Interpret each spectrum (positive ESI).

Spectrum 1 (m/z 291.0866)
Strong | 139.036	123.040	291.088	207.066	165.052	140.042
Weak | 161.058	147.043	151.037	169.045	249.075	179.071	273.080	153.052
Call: Composition C15H15O6+; not identified further. A better scan would help confirm this. Much of the strong signal is not assigned to this ion. RT 126 s.

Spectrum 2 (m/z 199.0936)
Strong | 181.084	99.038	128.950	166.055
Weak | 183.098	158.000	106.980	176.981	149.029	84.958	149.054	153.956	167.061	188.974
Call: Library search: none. No formula scored well. RT 126 s.

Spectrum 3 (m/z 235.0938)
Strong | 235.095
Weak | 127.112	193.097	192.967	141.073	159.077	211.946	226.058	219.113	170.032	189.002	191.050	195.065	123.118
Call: Composition C11H16NaO4+; not identified further. Another ion of the same compound would help confirm this. RT 132 s.

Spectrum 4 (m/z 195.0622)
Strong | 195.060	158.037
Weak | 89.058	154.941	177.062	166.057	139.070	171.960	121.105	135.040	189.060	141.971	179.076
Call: Best ion formula, uncertain: C8H12NaO4+. A better scan would help confirm this. RT 112 s.

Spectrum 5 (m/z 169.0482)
Strong | 169.047 [C8H9O4+ precursor]	141.052 [C7H9O3+ (loss of CO)]	109.025
Weak | 109.061	126.028	151.074	123.079	126.006	153.090	74.946	142.059	108.021	137.026	146.047
Call: [M+H]+ of C8H8O4; best candidate, uncertain: 2,6-Dimethoxyquinone, COC1=CC(=O)C=C(OC)C1=O. Likely class: Organooxygen compounds. A better scan would help confirm this. Confidence 0.68. RT 127 s.
Possible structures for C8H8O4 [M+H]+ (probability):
2,6-Dimethoxyquinone, COC1=CC(=O)C=C(OC)C1=O 68%
2,5-Dimethoxy-1,4-benzoquinone, COC1=CC(=O)C(OC)=CC1=O 7%
3,5-dimethoxycyclohexa-3,5-diene-1,2-dione, COC1=CC(=O)C(=O)C(OC)=C1 3%
4,5-dimethoxycyclohexa-3,5-diene-1,2-dione, COC1=CC(=O)C(=O)C=C1OC 3%
none of these 19%

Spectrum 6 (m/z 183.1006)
Strong | 183.100 [C10H15O3+ precursor]	165.090 [C10H13O2+ (loss of H2O)]	125.057	137.095 [C9H13O+ (loss of CH2O2)]	155.105 [C9H15O2+ (loss of CO)]
Weak | 93.066	159.970	123.076	109.099	113.964	119.081	95.079	141.957	97.061
Call: Best ion formula, uncertain: C10H15O3+. Confidence 0.81. RT 127 s.

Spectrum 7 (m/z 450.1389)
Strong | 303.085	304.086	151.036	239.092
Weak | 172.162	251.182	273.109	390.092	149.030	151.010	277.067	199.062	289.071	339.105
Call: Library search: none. No formula scored well. RT 120 s.

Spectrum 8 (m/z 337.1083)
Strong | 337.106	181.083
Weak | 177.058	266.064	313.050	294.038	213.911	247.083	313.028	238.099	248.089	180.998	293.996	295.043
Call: Best ion formula, uncertain: C18H18NaO5+. Another ion of the same compound would help confirm this. RT 107 s.

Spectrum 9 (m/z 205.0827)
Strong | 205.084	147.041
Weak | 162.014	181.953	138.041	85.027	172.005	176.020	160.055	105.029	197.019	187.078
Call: Best ion formula, uncertain: C10H14NaO3+. A better scan would help confirm this. RT 120 s.

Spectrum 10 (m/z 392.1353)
Strong | 303.087 [C16H15O6+ (loss of C3H7NO2)]	151.037 [C8H7O3+]	304.090	181.047 [C9H9O4+]
Weak | 193.054	139.038 [C7H7O3+]	285.081	370.200	147.038	165.089 [C10H13O2+]	249.065	157.048 [C7H9O4+]	279.024	151.059
Call: Best ion formula, uncertain: C19H22NO8+. Confidence 0.77. RT 123 s.

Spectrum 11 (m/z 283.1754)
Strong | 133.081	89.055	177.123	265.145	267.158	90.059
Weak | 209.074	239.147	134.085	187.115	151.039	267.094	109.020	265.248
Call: Best ion formula, uncertain: C12H27O7+. Much of the strong signal is not assigned to this ion. RT 130 s.

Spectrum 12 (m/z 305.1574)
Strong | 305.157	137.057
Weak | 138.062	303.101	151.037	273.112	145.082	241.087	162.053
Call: [M+Na]+ of C12H26O7; best candidate, uncertain: Hexaethylene glycol, OCCOCCOCCOCCOCCOCCO. Another ion of the same compound would help confirm this. Confidence 0.54. RT 131 s.

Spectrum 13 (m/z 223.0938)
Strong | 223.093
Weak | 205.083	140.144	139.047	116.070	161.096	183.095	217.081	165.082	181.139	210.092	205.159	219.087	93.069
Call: Composition C10H16NaO4+; not identified further. A better scan would help confirm this. RT 124 s.

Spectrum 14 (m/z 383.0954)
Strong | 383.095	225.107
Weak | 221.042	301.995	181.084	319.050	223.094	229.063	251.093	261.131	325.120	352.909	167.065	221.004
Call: Best ion formula, uncertain: C15H20NaO10+. A better scan would help confirm this. RT 107 s.

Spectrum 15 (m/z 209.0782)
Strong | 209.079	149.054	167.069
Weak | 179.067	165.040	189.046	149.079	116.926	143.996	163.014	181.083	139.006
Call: Best ion formula, uncertain: C9H14NaO4+. RT 110 s.

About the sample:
Sample origin: Homo sapiens
Instrument: maXis
Clinical group: healthy
Material: skin
Dataset: DrugMetabolism
Keywords: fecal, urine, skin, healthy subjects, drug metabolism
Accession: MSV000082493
